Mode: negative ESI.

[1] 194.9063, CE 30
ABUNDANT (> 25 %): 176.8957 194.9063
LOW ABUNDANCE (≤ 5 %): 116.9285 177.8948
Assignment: Reads as inorganic or metal-containing ion. Confidence 0.80. RT = 5.3 min

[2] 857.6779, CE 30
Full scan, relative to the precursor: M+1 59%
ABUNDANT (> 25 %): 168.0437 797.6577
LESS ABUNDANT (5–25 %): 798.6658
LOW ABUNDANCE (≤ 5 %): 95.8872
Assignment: Ion C48H94N2O8P-, likely [M+HCOO]- of C47H93N2O6P; structure open. Class: Sphingolipids. Confidence 0.87. RT = 5.2 min.
Peaks: 797.6577 C46H90N2O6P- (C2H4O2 lost); 168.0437 C4H11NO4P-

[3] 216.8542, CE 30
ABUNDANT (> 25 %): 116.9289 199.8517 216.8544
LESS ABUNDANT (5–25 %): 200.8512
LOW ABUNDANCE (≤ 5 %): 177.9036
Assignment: Reads as inorganic or metal-containing ion. Confidence 0.80. RT = 5.2 min

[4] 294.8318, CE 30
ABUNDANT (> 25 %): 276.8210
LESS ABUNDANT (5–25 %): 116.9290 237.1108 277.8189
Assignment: Reads as inorganic or metal-containing ion. Confidence 0.80. RT = 5.3 min

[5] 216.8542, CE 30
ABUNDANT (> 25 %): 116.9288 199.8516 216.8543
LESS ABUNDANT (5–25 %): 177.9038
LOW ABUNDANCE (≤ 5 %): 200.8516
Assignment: Reads as inorganic or metal-containing ion. Confidence 0.80. RT = 5.3 min

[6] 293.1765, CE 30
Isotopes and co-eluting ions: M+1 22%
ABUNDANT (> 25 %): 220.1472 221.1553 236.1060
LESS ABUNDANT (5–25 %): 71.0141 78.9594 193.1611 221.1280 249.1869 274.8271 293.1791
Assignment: [M-H]- of C17H26O4; a weak lead is CC(C)(C)C1=CC(O)(CCC(=O)O)C=C(C(C)(C)C)C1=O or something close to it. Confidence 0.50. RT = 5.3 min.
Chance of each structure for C17H26O4 [M-H]-: CC(C)(C)C1=CC(O)(CCC(=O)O)C=C(C(C)(C)C)C1=O, p=0.33; 2-(3,5-ditert-butyl-4-hydroxyphenoxy)propanoic acid, CC(Oc1cc(C(C)(C)C)c(O)c(C(C)(C)C)c1)C(=O)O, p=0.10; something else, p=0.57
Peaks: 293.1791 C17H25O4- (precursor); 249.1869 C16H25O2- (CO2 lost); 236.1060 C13H16O4-•; 221.1553 C14H21O2- (C3H4O2 lost); 220.1472 C14H20O2-•; 193.1611 C13H21O- (C4H4O3 lost); 71.0141 C3H3O2-

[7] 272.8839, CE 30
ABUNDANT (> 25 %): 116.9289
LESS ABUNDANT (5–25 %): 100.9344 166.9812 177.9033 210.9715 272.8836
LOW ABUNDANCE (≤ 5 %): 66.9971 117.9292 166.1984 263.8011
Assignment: Reads as inorganic or metal-containing ion. Confidence 0.80. The spectrum may be mixed. RT = 5.3 min

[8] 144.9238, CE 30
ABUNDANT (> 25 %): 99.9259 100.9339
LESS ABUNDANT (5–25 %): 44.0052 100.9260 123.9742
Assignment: Reads as inorganic or metal-containing ion. A better scan would help confirm this. Confidence 0.78. RT = 5.2 min

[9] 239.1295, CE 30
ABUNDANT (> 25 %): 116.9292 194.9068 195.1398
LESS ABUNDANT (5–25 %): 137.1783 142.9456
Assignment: Tentative composition C13H19O4-. Some main peaks are unassigned, so the spectrum may be mixed. The spectrum may be mixed. RT = 5.2 min

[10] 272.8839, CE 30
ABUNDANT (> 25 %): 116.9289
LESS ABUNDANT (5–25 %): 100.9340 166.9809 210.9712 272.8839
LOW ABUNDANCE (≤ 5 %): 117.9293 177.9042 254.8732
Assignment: Reads as inorganic or metal-containing ion. Confidence 0.80. The spectrum may be mixed. RT = 5.2 min

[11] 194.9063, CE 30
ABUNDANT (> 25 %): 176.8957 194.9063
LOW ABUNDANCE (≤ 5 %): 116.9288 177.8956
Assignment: Reads as inorganic or metal-containing ion. Confidence 0.80. RT = 5.2 min

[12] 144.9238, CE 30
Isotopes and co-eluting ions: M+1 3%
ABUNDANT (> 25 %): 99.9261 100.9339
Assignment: Reads as inorganic or metal-containing ion. A better scan would help confirm this. Confidence 0.78. RT = 5.3 min

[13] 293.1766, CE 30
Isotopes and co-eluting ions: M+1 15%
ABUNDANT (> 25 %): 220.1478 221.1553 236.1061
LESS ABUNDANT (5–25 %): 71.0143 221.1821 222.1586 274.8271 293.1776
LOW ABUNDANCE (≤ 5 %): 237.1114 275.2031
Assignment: [M-H]- of C17H26O4; a weak lead is CC(C)(C)C1=CC(O)(CCC(=O)O)C=C(C(C)(C)C)C1=O or something close to it. Confidence 0.50. RT = 5.2 min.
Chance of each structure for C17H26O4 [M-H]-: CC(C)(C)C1=CC(O)(CCC(=O)O)C=C(C(C)(C)C)C1=O, p=0.33; 2-(3,5-ditert-butyl-4-hydroxyphenoxy)propanoic acid, CC(Oc1cc(C(C)(C)C)c(O)c(C(C)(C)C)c1)C(=O)O, p=0.10; something else, p=0.57
Peaks: 293.1776 C17H25O4- (precursor); 236.1061 C13H16O4-•; 221.1553 C14H21O2- (C3H4O2 lost); 220.1478 C14H20O2-•; 71.0143 C3H3O2-

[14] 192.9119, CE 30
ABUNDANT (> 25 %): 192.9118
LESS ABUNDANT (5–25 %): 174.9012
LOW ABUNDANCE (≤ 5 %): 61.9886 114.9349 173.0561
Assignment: Reads as inorganic or metal-containing ion. Confidence 0.80. RT = 5.3 min

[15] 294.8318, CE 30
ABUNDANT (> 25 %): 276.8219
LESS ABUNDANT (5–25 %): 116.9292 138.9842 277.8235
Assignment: Reads as inorganic or metal-containing ion. Confidence 0.80. RT = 5.2 min

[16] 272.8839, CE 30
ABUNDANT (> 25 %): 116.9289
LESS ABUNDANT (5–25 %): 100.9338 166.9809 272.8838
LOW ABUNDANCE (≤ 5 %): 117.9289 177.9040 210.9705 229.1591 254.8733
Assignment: Reads as inorganic or metal-containing ion. Confidence 0.80. The spectrum may be mixed. RT = 5.2 min

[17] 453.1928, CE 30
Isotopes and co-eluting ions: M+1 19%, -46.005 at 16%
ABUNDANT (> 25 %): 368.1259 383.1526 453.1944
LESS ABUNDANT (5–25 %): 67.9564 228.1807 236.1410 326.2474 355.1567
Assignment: Tentative composition C26H29O7-. A better scan would help confirm this. Confidence 0.79. RT = 5.3 min.
Peaks: 453.1944 C26H29O7- (precursor); 383.1526 C22H23O6- (C4H6O lost); 368.1259 C21H20O6-•; 355.1567 C21H23O5- (C5H6O2 lost)

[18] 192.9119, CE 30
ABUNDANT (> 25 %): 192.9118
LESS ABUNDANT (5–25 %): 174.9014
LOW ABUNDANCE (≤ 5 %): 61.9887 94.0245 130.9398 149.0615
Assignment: Reads as inorganic or metal-containing ion. A better scan would help confirm this. Confidence 0.78. RT = 5.2 min

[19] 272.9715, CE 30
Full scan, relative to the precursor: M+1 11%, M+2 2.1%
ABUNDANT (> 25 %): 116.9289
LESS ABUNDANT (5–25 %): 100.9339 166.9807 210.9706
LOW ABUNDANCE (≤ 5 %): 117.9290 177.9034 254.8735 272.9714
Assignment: Reads as inorganic or metal-containing ion. Confidence 0.80. RT = 5.3 min

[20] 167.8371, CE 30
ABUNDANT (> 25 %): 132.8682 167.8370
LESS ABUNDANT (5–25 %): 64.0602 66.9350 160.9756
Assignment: Reads as inorganic or metal-containing ion. Confidence 0.65. RT = 5.2 min

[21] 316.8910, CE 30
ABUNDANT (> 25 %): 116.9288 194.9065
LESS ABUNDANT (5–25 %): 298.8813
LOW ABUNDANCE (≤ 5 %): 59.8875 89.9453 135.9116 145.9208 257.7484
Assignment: Reads as inorganic or metal-containing ion. Confidence 0.80. RT = 5.2 min

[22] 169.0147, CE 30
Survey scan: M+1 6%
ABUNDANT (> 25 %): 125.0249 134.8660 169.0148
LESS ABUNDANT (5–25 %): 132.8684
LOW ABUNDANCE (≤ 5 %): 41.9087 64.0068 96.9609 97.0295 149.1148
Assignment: Tentatively Gallic acid, O=C(O)c1cc(O)c(O)c(O)c1 (C7H6O5, [M-H]-). Confidence 0.52. RT = 5.3 min.
Chance of each structure for C7H6O5 [M-H]-: Gallic acid, O=C(O)c1cc(O)c(O)c(O)c1, p=0.52; Phloroglucinol carboxylic acid, O=C(O)c1c(O)cc(O)cc1O, p=0.08; something else, p=0.40
Peaks: 169.0148 C7H5O5- (precursor); 125.0249 C6H5O3- (CO2 lost)

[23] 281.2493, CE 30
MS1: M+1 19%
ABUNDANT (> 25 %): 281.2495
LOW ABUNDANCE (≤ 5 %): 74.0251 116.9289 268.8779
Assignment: Composition C18H33O2-; not identified further. May be an in-source fragment. RT = 5.2 min

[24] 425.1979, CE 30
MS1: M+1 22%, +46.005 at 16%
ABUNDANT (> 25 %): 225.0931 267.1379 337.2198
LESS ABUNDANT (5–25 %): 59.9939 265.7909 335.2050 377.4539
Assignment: Tentative composition C25H29O6-. RT = 5.2 min

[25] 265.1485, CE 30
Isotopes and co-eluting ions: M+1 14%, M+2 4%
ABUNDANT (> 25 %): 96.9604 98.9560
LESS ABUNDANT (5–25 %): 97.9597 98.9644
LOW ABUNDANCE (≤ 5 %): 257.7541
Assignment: [M-H]- of C12H26O4S; a weak lead is Dodecyl sulfate, CCCCCCCCCCCCOS(=O)(=O)O or something close to it. Class: Organic sulfuric acids and derivatives. Confidence 0.66. RT = 5.3 min.
Chance of each structure for C12H26O4S [M-H]-: Dodecyl sulfate, CCCCCCCCCCCCOS(=O)(=O)O, p=0.66; something else, p=0.34
Peaks: 96.9604 HO4S- (C12H24 lost)

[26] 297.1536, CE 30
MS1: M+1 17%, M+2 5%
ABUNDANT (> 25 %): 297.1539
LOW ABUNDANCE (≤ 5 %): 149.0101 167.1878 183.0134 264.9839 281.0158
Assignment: Tentative composition C16H25O3S-. A better scan would help confirm this. RT = 5.3 min

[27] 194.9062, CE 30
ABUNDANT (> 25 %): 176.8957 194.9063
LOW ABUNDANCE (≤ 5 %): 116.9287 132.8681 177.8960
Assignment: Reads as inorganic or metal-containing ion. Confidence 0.80. RT = 5.3 min

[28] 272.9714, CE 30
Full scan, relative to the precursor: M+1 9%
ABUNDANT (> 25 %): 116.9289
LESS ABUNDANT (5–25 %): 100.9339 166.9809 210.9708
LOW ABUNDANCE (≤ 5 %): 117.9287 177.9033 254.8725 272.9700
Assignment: Reads as inorganic or metal-containing ion. Confidence 0.80. RT = 5.2 min

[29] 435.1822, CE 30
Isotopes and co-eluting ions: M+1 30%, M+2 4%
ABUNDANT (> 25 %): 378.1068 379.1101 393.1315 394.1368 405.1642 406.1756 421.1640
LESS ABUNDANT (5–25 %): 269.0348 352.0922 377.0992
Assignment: Composition C26H27O6-; not identified further. A better scan would help confirm this. Some main peaks are unassigned, so the spectrum may be mixed. RT = 5.2 min

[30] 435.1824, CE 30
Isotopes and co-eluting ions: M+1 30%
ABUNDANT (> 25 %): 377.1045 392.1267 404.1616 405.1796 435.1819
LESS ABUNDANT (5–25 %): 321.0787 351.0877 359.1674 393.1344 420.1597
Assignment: Ion C26H27O6-, likely [M-H]- of C26H28O6; structure open. Confidence 0.87. RT = 5.2 min.
Peaks: 435.1819 C26H27O6- (precursor); 420.1597 C25H24O6-•; 393.1344 C23H21O6- (C3H6 lost); 392.1267 C23H20O6-•; 377.1045 C22H17O6- (C4H10 lost); 359.1674 C24H23O3- (C2H4O3 lost); 351.0877 C20H15O6- (C6H12 lost); 321.0787 C19H13O5- (C7H14O lost)

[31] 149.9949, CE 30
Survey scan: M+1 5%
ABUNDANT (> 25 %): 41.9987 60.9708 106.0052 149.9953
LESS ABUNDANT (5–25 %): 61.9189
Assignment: Composition C5N3O3-; not identified further. RT = 5.2 min

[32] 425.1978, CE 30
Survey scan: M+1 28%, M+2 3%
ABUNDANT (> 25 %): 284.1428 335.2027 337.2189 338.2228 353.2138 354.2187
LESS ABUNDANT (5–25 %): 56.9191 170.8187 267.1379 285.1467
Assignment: Tentative composition C25H29O6-. Confidence 0.73. RT = 5.2 min.
Peaks: 353.2138 C23H29O3- (C2O3 lost); 337.2189 C23H29O2- (C2O4 lost); 335.2027 C23H27O2- (C2H2O4 lost); 284.1428 C18H20O3-•

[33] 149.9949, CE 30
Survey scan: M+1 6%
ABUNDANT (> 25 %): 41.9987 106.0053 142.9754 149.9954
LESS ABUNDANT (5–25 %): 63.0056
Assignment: Ion C5N3O3-, likely [M-H]- of C5HN3O3; structure open. RT = 5.3 min

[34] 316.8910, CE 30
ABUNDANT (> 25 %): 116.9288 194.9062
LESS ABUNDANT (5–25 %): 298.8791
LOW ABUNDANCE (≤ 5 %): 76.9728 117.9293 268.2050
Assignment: Reads as inorganic or metal-containing ion. Confidence 0.80. RT = 5.3 min

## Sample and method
Organism: Chryseobacterium timonianum
Instrument: Thermo Orbitrap Exploris 120
Preparation in this study: Milk culture extracted with methanol and methyl tert-butyl ether, filtered 0.22 um; reversed-phase UHPLC (HSS T3) on Orbitrap, full scan m/z 70-1050, positive and negative ESI; Compound Discoverer.
Material: sterilized milk culture
Strain: isolate C5
Group: psychrophile
Method: negative ion mode
Treatment: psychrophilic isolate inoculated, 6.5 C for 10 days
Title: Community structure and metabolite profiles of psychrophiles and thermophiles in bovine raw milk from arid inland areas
